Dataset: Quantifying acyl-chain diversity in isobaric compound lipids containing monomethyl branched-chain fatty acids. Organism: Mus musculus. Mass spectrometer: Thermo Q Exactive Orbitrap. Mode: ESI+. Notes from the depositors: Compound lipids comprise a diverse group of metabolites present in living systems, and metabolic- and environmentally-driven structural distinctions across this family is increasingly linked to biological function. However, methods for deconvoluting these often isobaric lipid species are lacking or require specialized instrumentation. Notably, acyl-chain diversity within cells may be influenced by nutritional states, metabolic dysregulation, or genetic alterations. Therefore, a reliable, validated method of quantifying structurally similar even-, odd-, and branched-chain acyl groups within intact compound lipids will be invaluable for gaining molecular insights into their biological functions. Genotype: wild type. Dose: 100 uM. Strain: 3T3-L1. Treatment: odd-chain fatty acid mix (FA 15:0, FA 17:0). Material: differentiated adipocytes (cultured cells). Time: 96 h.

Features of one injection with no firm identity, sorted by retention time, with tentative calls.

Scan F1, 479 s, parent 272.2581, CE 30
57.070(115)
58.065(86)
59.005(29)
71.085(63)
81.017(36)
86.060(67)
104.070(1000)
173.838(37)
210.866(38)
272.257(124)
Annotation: [M+H]+ of C16H33NO2; probably 2-(Dodecyldimethylammonio)acetate, CCCCCCCCCCCC[N+](C)(C)CC(=O)[O-] or a near isomer. Likely class: Carboxylic acids and derivatives.
Possible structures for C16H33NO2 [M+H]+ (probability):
- 2-(Dodecyldimethylammonio)acetate, CCCCCCCCCCCC[N+](C)(C)CC(=O)[O-] (81%)
- other (19%)
Peak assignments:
- 57.070 = C4H9+
- 58.065 = C3H8N+
- 71.085 = C5H11+
- 86.060 = C4H8NO+ (loss of C12H26O)
- 104.070 = C4H10NO2+ (loss of C12H24)
- 272.257 = C16H34NO2+ precursor

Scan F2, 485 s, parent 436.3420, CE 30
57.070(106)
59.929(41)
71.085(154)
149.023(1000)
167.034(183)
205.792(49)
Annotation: C26H46NO4+; most likely C26H42O4 as [M+NH4]+. No structure assigned.
Possible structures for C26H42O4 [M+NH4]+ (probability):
- Dinonyl phthalate, CCCCCCCCCOC(=O)c1ccccc1C(=O)OCCCCCCCCC (11%)
- Octyl decyl phthalate, CCCCCCCCCCOC(=O)c1ccccc1C(=O)OCCCCCCCC (5%)
- 1-O-heptyl 2-O-undecyl benzene-1,2-dicarboxylate, CCCCCCCCCCCOC(=O)c1ccccc1C(=O)OCCCCCCC (4%)
- bis(2-ethylheptyl) benzene-1,2-dicarboxylate, CCCCCC(CC)COC(=O)c1ccccc1C(=O)OCC(CC)CCCCC (3%)
- other (77%)
Peak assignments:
- 57.070 = C4H9+
- 71.085 = C5H11+
- 149.023 = C8H5O3+
- 167.034 = C8H7O4+

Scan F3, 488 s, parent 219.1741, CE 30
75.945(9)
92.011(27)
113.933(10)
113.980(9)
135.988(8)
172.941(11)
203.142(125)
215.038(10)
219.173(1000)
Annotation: Tentative composition C15H23O+.
Peak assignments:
- 203.142 = C14H19O+ (loss of CH4)
- 219.173 = C15H23O+ precursor

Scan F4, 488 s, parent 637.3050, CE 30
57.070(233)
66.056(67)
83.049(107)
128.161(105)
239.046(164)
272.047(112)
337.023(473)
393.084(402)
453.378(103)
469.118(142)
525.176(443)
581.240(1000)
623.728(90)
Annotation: [M+H]+ of C33H50O8P2; best candidate, uncertain: CC(C)(C)c1ccc(OP2(=O)OCC3(CO2)COP(=O)(Oc2ccc(C(C)(C)C)cc2C(C)(C)C)OC3)c(C(C)(C)C)c1. Likely class: Organic phosphoric acids and derivatives.
Possible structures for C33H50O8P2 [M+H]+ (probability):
- CC(C)(C)c1ccc(OP2(=O)OCC3(CO2)COP(=O)(Oc2ccc(C(C)(C)C)cc2C(C)(C)C)OC3)c(C(C)(C)C)c1 (64%)
- other (36%)
Peak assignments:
- 57.070 = C4H9+
- 83.049 = C5H7O+
- 239.046 = C11H12O4P+
- 337.023 = C11H15O8P2+
- 469.118 = C21H27O8P2+ (loss of C12H24)
- 581.240 = C29H43O8P2+ (loss of C4H8)

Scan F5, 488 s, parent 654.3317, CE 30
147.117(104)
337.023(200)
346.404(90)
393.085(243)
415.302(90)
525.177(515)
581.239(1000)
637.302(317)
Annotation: [M+NH4]+ of C33H50O8P2; best candidate, uncertain: CC(C)(C)c1ccc(OP2(=O)OCC3(CO2)COP(=O)(Oc2ccc(C(C)(C)C)cc2C(C)(C)C)OC3)c(C(C)(C)C)c1.
Possible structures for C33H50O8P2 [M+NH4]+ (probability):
- CC(C)(C)c1ccc(OP2(=O)OCC3(CO2)COP(=O)(Oc2ccc(C(C)(C)C)cc2C(C)(C)C)OC3)c(C(C)(C)C)c1 (65%)
- other (35%)
Peak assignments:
- 147.117 = C11H15+
- 337.023 = C11H15O8P2+
- 393.085 = C15H23O8P2+
- 581.239 = C29H43O8P2+ (loss of C4H11N)
- 637.302 = C33H51O8P2+ (loss of NH3)

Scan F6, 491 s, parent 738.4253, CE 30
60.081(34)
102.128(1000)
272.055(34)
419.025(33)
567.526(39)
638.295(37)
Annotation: Small ions: 102.128 C6H16N+. Ranked ion formulas (unconfirmed): C35H64NO15+ (score 0.22, explains 70%).

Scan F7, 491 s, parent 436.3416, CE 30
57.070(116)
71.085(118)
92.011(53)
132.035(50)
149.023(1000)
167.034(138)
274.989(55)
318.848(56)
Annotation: C26H46NO4+; most likely C26H42O4 as [M+NH4]+. No structure assigned. Likely class: Benzene and substituted derivatives.
Possible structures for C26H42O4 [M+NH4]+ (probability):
- Dinonyl phthalate, CCCCCCCCCOC(=O)c1ccccc1C(=O)OCCCCCCCCC (11%)
- Octyl decyl phthalate, CCCCCCCCCCOC(=O)c1ccccc1C(=O)OCCCCCCCC (5%)
- 1-O-heptyl 2-O-undecyl benzene-1,2-dicarboxylate, CCCCCCCCCCCOC(=O)c1ccccc1C(=O)OCCCCCCC (4%)
- bis(2-ethylheptyl) benzene-1,2-dicarboxylate, CCCCCC(CC)COC(=O)c1ccccc1C(=O)OCC(CC)CCCCC (3%)
- other (77%)
Peak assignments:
- 57.070 = C4H9+
- 71.085 = C5H11+
- 149.023 = C8H5O3+
- 167.034 = C8H7O4+

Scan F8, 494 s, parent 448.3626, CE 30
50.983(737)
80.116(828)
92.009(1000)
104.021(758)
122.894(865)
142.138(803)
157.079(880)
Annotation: Tentative composition C24H50NO6+. This scan alone may not settle the call. Some main peaks are unassigned, so the spectrum may be mixed.

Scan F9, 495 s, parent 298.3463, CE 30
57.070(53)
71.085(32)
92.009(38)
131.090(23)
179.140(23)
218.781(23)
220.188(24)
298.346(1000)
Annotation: Tentative composition C20H44N+.

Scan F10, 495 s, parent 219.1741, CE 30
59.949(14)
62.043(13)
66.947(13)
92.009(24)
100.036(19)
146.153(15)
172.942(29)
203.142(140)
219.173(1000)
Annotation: Tentative composition C15H23O+.
Peak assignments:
- 203.142 = C14H19O+ (loss of CH4)
- 219.173 = C15H23O+ precursor

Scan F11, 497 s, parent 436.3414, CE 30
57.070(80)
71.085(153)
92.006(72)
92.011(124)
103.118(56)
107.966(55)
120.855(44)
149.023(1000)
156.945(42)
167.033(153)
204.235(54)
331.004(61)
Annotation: C26H46NO4+; most likely C26H42O4 as [M+NH4]+. No structure assigned.
Possible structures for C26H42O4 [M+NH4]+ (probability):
- Dinonyl phthalate, CCCCCCCCCOC(=O)c1ccccc1C(=O)OCCCCCCCCC (11%)
- Octyl decyl phthalate, CCCCCCCCCCOC(=O)c1ccccc1C(=O)OCCCCCCCC (5%)
- 1-O-heptyl 2-O-undecyl benzene-1,2-dicarboxylate, CCCCCCCCCCCOC(=O)c1ccccc1C(=O)OCCCCCCC (4%)
- bis(2-ethylheptyl) benzene-1,2-dicarboxylate, CCCCCC(CC)COC(=O)c1ccccc1C(=O)OCC(CC)CCCCC (3%)
- other (77%)
Peak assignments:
- 57.070 = C4H9+
- 71.085 = C5H11+
- 149.023 = C8H5O3+
- 167.033 = C8H7O4+

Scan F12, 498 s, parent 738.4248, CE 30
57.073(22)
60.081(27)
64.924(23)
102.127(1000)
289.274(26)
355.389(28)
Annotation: Small ions: 102.127 C6H16N+. Ranked ion formulas (unconfirmed): C35H64NO15+ (score 0.21, explains 74%).

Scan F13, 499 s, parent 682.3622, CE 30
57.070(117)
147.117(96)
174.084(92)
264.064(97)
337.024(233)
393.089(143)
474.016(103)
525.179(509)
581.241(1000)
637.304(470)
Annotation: Mass differences fit C2H7N to 637.304. Small ions: 147.117 C11H15+, 57.070 C4H9+.

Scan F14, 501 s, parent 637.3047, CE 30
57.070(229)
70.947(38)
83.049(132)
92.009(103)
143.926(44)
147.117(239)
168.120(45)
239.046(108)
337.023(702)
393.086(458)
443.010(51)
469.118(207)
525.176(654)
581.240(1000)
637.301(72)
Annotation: [M+H]+ of C33H50O8P2; best candidate, uncertain: CC(C)(C)c1ccc(OP2(=O)OCC3(CO2)COP(=O)(Oc2ccc(C(C)(C)C)cc2C(C)(C)C)OC3)c(C(C)(C)C)c1. Likely class: Organic phosphoric acids and derivatives.
Possible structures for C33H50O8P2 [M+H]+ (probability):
- CC(C)(C)c1ccc(OP2(=O)OCC3(CO2)COP(=O)(Oc2ccc(C(C)(C)C)cc2C(C)(C)C)OC3)c(C(C)(C)C)c1 (65%)
- other (35%)
Peak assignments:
- 57.070 = C4H9+
- 83.049 = C5H7O+
- 147.117 = C11H15+
- 239.046 = C11H12O4P+
- 337.023 = C11H15O8P2+
- 393.086 = C15H23O8P2+
- 469.118 = C21H27O8P2+ (loss of C12H24)
- 581.240 = C29H43O8P2+ (loss of C4H8)
- 637.301 = C33H51O8P2+ precursor

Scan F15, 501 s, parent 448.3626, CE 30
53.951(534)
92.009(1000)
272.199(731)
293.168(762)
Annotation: Ion formula C24H50NO6+; adduct and structure open. This scan alone may not settle the call. Some main peaks are unassigned, so the spectrum may be mixed.

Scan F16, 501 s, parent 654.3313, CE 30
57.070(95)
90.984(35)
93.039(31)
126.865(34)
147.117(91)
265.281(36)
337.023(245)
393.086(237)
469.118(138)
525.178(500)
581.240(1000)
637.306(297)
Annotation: [M+NH4]+ of C33H50O8P2; best candidate, uncertain: CC(C)(C)c1ccc(OP2(=O)OCC3(CO2)COP(=O)(Oc2ccc(C(C)(C)C)cc2C(C)(C)C)OC3)c(C(C)(C)C)c1.
Possible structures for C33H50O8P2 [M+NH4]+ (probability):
- CC(C)(C)c1ccc(OP2(=O)OCC3(CO2)COP(=O)(Oc2ccc(C(C)(C)C)cc2C(C)(C)C)OC3)c(C(C)(C)C)c1 (65%)
- other (35%)
Peak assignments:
- 57.070 = C4H9+
- 147.117 = C11H15+
- 337.023 = C11H15O8P2+
- 393.086 = C15H23O8P2+
- 469.118 = C21H27O8P2+ (loss of C12H27N)
- 525.178 = C25H35O8P2+ (loss of C8H19N)
- 581.240 = C29H43O8P2+ (loss of C4H11N)
- 637.306 = C33H51O8P2+ (loss of NH3)

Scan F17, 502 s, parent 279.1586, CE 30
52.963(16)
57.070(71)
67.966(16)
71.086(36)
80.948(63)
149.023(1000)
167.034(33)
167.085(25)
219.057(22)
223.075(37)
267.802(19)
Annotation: C16H23O4+; most likely C16H22O4 as [M+H]+. No structure assigned.
Possible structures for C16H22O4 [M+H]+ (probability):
- Dibutyl phthalate, CCCCOC(=O)c1ccccc1C(=O)OCCCC (30%)
- Diisobutyl phthalate, CC(C)COC(=O)c1ccccc1C(=O)OCC(C)C (17%)
- other (53%)
Peak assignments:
- 57.070 = C4H9+
- 149.023 = C8H5O3+ (loss of C8H18O)

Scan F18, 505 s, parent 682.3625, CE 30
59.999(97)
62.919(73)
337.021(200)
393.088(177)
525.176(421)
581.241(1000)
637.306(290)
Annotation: Ranked ion formulas (unconfirmed): C35H56NO10S+ (score 0.08, explains 78%).

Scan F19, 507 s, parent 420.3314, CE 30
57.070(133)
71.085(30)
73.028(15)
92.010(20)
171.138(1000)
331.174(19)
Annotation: Likely Triethylene glycol bis(2-ethylhexanoate), CCCCC(CC)C(=O)OCCOCCOCCOC(=O)C(CC)CCCC (C22H42O6, [M+NH4]+).
Possible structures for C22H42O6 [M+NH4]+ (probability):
- Triethylene glycol bis(2-ethylhexanoate), CCCCC(CC)C(=O)OCCOCCOCCOC(=O)C(CC)CCCC (77%)
- other (23%)
Peak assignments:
- 57.070 = C4H9+ (*CCCC)
- 171.138 = C10H19O2+ (*CCOC(=O)C(CC)CCCC)

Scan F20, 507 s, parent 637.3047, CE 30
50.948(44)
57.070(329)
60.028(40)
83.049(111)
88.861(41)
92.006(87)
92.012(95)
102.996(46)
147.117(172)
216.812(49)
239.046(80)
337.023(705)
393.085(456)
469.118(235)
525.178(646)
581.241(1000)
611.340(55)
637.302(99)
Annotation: [M+H]+ of C33H50O8P2; best candidate, uncertain: CC(C)(C)c1ccc(OP2(=O)OCC3(CO2)COP(=O)(Oc2ccc(C(C)(C)C)cc2C(C)(C)C)OC3)c(C(C)(C)C)c1.
Possible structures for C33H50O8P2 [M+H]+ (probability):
- CC(C)(C)c1ccc(OP2(=O)OCC3(CO2)COP(=O)(Oc2ccc(C(C)(C)C)cc2C(C)(C)C)OC3)c(C(C)(C)C)c1 (65%)
- other (35%)
Peak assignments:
- 57.070 = C4H9+
- 83.049 = C5H7O+
- 147.117 = C11H15+
- 239.046 = C11H12O4P+
- 337.023 = C11H15O8P2+
- 393.085 = C15H23O8P2+
- 469.118 = C21H27O8P2+ (loss of C12H24)
- 525.178 = C25H35O8P2+ (loss of C8H16)
- 581.241 = C29H43O8P2+ (loss of C4H8)
- 637.302 = C33H51O8P2+ precursor

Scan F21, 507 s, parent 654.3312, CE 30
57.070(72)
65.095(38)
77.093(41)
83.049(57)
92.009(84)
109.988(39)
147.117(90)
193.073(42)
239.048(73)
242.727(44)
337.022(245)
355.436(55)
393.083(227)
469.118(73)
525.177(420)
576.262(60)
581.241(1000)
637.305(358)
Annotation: [M+NH4]+ of C33H50O8P2; best candidate, uncertain: CC(C)(C)c1ccc(OP2(=O)OCC3(CO2)COP(=O)(Oc2ccc(C(C)(C)C)cc2C(C)(C)C)OC3)c(C(C)(C)C)c1. Likely class: Organic phosphoric acids and derivatives.
Possible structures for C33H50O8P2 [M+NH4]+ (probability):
- CC(C)(C)c1ccc(OP2(=O)OCC3(CO2)COP(=O)(Oc2ccc(C(C)(C)C)cc2C(C)(C)C)OC3)c(C(C)(C)C)c1 (65%)
- other (35%)
Peak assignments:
- 57.070 = C4H9+
- 83.049 = C5H7O+
- 147.117 = C11H15+
- 337.022 = C11H15O8P2+
- 469.118 = C21H27O8P2+ (loss of C12H27N)
- 576.262 = C30H44NO6P2+ (loss of C3H10O2)
- 581.241 = C29H43O8P2+ (loss of C4H11N)
- 637.305 = C33H51O8P2+ (loss of NH3)

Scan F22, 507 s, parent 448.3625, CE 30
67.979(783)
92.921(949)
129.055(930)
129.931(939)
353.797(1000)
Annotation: Tentative composition C24H50NO6+. This scan alone may not settle the call. Some main peaks are unassigned, so the spectrum may be mixed.

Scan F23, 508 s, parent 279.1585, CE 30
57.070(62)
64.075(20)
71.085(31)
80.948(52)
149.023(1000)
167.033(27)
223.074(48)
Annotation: C16H23O4+; most likely C16H22O4 as [M+H]+. No structure assigned. Likely class: Benzene and substituted derivatives.
Possible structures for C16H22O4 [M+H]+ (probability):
- Dibutyl phthalate, CCCCOC(=O)c1ccccc1C(=O)OCCCC (30%)
- Diisobutyl phthalate, CC(C)COC(=O)c1ccccc1C(=O)OCC(C)C (17%)
- other (53%)
Peak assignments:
- 57.070 = C4H9+
- 149.023 = C8H5O3+ (loss of C8H18O)

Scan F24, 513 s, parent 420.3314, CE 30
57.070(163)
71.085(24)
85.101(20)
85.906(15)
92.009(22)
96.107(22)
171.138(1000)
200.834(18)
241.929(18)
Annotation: Likely Triethylene glycol bis(2-ethylhexanoate), CCCCC(CC)C(=O)OCCOCCOCCOC(=O)C(CC)CCCC (C22H42O6, [M+NH4]+).
Possible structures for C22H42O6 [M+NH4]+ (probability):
- Triethylene glycol bis(2-ethylhexanoate), CCCCC(CC)C(=O)OCCOCCOCCOC(=O)C(CC)CCCC (77%)
- other (23%)
Peak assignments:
- 57.070 = C4H9+ (*CCCC)
- 171.138 = C10H19O2+ (*CCOC(=O)C(CC)CCCC)

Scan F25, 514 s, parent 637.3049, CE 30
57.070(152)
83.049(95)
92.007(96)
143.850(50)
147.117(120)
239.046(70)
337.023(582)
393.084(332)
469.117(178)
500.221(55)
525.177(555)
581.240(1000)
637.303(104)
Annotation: [M+H]+ of C33H50O8P2; best candidate, uncertain: CC(C)(C)c1ccc(OP2(=O)OCC3(CO2)COP(=O)(Oc2ccc(C(C)(C)C)cc2C(C)(C)C)OC3)c(C(C)(C)C)c1.
Possible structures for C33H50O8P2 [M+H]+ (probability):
- CC(C)(C)c1ccc(OP2(=O)OCC3(CO2)COP(=O)(Oc2ccc(C(C)(C)C)cc2C(C)(C)C)OC3)c(C(C)(C)C)c1 (65%)
- other (35%)
Peak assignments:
- 57.070 = C4H9+
- 83.049 = C5H7O+
- 147.117 = C11H15+
- 239.046 = C11H12O4P+
- 337.023 = C11H15O8P2+
- 393.084 = C15H23O8P2+
- 469.117 = C21H27O8P2+ (loss of C12H24)
- 525.177 = C25H35O8P2+ (loss of C8H16)
- 581.240 = C29H43O8P2+ (loss of C4H8)
- 637.303 = C33H51O8P2+ precursor
